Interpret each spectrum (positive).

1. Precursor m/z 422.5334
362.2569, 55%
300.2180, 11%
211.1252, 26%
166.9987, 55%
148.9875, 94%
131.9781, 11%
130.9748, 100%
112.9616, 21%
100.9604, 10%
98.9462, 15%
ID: Likely inorganic or metal-containing ion. Eluted at 5.3 min.

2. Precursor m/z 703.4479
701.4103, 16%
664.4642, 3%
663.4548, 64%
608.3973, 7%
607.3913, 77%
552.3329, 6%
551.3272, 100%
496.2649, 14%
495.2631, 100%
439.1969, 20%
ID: Ion formula probably C42H65NaO5P+. Eluted at 8.4 min.
Fragment ions: 495.2631 C28H41NaO4P+; 607.3913 C38H56O4P+ (C4H9NaO lost); 663.4548 C42H64O4P+ (HNaO lost)

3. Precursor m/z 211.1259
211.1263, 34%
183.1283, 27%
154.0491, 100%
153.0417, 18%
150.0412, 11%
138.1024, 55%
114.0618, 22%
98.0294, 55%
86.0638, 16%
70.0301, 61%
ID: Unknown. Eluted at 5.2 min.

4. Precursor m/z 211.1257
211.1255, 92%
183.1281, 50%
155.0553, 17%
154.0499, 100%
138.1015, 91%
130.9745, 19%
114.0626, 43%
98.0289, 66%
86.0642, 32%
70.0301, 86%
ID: No confident match or formula. Eluted at 3.2 min.

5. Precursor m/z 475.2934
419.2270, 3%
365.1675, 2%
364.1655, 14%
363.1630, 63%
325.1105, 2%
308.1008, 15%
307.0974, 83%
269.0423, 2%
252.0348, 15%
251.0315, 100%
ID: Ion formula probably C26H35N8O+. This ion alone may not settle the call. Some main peaks are unassigned, so the spectrum may be mixed. Eluted at 5.7 min.

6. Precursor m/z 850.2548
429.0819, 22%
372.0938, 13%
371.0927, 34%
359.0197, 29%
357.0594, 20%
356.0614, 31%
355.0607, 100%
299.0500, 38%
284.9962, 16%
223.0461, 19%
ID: Ion formula probably C42H44NO18+. This ion alone may not settle the call. Eluted at 7.6 min.
Fragment ions: 284.9962 C6H7NO12+•; 357.0594 C18H13O8+; 429.0819 C21H17O10+

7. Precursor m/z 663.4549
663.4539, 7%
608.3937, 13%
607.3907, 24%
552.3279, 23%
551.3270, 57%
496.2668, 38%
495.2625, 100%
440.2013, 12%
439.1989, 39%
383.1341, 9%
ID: Ion formula C42H64O4P+; adduct and structure open. A better scan would help confirm this. Eluted at 8.3 min.

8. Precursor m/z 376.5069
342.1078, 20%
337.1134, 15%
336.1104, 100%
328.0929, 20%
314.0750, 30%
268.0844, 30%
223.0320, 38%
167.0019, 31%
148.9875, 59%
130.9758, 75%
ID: Likely inorganic or metal-containing ion. A better scan would help confirm this. Eluted at 4.5 min.

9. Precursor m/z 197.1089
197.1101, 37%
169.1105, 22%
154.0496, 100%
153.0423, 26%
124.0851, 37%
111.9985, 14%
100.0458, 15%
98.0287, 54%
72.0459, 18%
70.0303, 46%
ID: Not annotated. Eluted at 3.5 min.

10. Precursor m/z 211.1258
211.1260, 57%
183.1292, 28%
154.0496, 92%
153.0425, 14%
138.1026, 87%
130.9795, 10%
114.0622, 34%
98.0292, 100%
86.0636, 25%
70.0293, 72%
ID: Unassigned. Eluted at 4.5 min.

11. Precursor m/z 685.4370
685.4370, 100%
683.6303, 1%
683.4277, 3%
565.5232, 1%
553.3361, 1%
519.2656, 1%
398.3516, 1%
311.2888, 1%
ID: Ion formula C42H63NaO4P+; adduct and structure open. This ion alone may not settle the call. Eluted at 8.2 min.

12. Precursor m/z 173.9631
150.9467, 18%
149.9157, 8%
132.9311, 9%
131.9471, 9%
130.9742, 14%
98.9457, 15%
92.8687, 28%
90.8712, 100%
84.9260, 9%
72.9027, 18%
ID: Likely inorganic or metal-containing ion. Eluted at 9.5 min.

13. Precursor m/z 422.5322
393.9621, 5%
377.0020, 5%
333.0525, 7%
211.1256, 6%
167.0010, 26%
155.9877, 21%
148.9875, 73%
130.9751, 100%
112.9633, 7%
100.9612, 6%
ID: Likely inorganic or metal-containing ion. Eluted at 3.4 min.

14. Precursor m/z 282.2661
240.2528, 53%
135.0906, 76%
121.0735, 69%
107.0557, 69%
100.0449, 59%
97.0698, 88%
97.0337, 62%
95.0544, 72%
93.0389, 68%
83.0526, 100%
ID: No annotation. Eluted at 6.0 min.

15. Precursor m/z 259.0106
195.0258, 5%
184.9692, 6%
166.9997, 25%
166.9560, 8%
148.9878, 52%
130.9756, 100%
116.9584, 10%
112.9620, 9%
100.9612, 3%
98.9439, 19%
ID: Likely inorganic or metal-containing ion. A better scan would help confirm this. Eluted at 3.9 min.

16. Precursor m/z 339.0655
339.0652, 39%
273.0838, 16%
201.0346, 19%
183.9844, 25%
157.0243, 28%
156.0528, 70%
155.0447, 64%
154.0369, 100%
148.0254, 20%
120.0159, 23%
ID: Not annotated. Eluted at 3.3 min.

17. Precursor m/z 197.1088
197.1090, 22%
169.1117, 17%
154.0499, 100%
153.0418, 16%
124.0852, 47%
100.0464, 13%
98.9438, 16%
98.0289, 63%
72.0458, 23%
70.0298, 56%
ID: No confident match or formula. Eluted at 4.1 min.

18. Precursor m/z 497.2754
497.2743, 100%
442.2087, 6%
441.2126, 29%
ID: Ion formula probably C26H34N8NaO+. A better scan would help confirm this. Eluted at 5.7 min.
Fragment ions: 441.2126 C22H26N8NaO+ (C4H8 lost); 497.2743 C26H34N8NaO+ precursor

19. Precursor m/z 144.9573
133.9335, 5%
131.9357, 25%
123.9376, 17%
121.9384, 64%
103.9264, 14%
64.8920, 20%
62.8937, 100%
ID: Likely inorganic or metal-containing ion. Eluted at 9.2 min.

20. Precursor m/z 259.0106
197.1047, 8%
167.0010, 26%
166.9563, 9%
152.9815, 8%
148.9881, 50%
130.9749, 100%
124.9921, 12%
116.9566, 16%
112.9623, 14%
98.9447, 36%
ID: Likely inorganic or metal-containing ion. A better scan would help confirm this. Eluted at 3.3 min.

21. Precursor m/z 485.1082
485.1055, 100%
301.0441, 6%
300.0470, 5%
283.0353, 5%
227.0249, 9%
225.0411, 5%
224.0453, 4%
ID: Likely siloxane background ion. A better scan would help confirm this. Eluted at 5.8 min.

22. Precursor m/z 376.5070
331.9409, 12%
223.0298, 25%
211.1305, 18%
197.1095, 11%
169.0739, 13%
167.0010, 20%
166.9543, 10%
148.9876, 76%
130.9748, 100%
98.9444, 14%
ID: Likely inorganic or metal-containing ion. A better scan would help confirm this. Eluted at 3.1 min.

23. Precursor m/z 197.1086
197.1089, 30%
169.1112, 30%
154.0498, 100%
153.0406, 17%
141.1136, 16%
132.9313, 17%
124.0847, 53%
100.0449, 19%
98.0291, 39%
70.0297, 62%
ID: Unknown. Eluted at 3.0 min.

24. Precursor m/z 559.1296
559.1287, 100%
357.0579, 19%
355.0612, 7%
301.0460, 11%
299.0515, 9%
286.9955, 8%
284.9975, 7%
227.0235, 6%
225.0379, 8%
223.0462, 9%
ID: Ion formula probably C26H25ClN6NaO3S+. A better scan would help confirm this. Eluted at 6.2 min.
Fragment ions: 223.0462 C6H9ClN6Na+; 225.0379 C9H6N4NaO2+; 559.1287 C26H25ClN6NaO3S+ precursor
Structure candidates for C26H25ClN6O3S [M+Na]+, most likely first: 8% N#CCCN(C1CCCC1)S(=O)(=O)c1ccc(Nc2ncc3c(n2)-c2ccc(Cl)cc2NC(=O)C3)cc1; 3% [C-]#[N+]CCN(C1CCCC1)S(=O)(=O)c1ccc(Nc2ncc3c(n2)-c2ccc(Cl)cc2NC(=O)C3)cc1; 89% something else

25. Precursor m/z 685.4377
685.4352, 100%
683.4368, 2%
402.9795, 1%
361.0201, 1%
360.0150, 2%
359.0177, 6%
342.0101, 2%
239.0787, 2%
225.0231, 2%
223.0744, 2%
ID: Ion formula C42H63NaO4P+; adduct and structure open. This ion alone may not settle the call. Eluted at 8.8 min.

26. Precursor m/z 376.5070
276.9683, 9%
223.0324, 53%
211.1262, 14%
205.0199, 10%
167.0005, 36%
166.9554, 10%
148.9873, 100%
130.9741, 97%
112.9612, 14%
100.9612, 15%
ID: Likely inorganic or metal-containing ion. A better scan would help confirm this. Eluted at 3.7 min.

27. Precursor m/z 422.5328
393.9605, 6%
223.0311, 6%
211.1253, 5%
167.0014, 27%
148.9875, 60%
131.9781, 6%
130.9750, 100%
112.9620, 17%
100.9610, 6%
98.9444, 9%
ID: Likely inorganic or metal-containing ion. Eluted at 4.7 min.

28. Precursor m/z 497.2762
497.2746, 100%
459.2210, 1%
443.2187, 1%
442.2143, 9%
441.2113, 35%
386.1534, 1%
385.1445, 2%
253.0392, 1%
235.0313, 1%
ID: Ion formula probably C26H34N8NaO+. A better scan would help confirm this. Eluted at 5.7 min.
Fragment ions: 441.2113 C22H26N8NaO+ (C4H8 lost); 497.2746 C26H34N8NaO+ precursor

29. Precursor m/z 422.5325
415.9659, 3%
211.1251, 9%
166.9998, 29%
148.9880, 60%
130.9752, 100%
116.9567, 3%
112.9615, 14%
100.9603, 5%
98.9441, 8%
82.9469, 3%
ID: Likely inorganic or metal-containing ion. Eluted at 2.7 min.

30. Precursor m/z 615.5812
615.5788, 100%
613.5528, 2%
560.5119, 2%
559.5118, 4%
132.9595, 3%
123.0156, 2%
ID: Likely inorganic or metal-containing ion. Eluted at 8.8 min.

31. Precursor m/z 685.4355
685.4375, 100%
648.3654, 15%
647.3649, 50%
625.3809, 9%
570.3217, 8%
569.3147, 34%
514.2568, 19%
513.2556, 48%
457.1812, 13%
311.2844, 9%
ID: Ion formula probably C42H63NaO4P+. This ion alone may not settle the call. Eluted at 7.8 min.

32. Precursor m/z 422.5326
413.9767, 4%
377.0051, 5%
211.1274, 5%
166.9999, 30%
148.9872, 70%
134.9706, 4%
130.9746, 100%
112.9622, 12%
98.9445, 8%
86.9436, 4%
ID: Likely inorganic or metal-containing ion. Eluted at 4.1 min.

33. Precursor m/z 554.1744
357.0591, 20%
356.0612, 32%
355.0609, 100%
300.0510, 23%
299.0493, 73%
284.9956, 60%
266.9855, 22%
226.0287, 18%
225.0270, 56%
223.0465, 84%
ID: Ion formula probably C26H29ClN7O3S+. This ion alone may not settle the call. Eluted at 6.2 min.
Fragment ions: 355.0609 C15H11N6O3S+ (C11H18ClN lost); 356.0612 C18H15ClN3OS+ (C8H14N4O2 lost)

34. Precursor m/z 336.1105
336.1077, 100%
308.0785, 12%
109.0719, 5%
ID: Ion C17H14N5O3+, likely [M+H]+ of C17H13N5O3; structure open. A better scan would help confirm this. Eluted at 7.5 min.
Fragment ions: 308.0785 C15H10N5O3+ (C2H4 lost); 336.1077 C17H14N5O3+ precursor

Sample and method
MS platform: impact HD
Run type: pooled QC
Project: Human Skin Microbiome Isolates
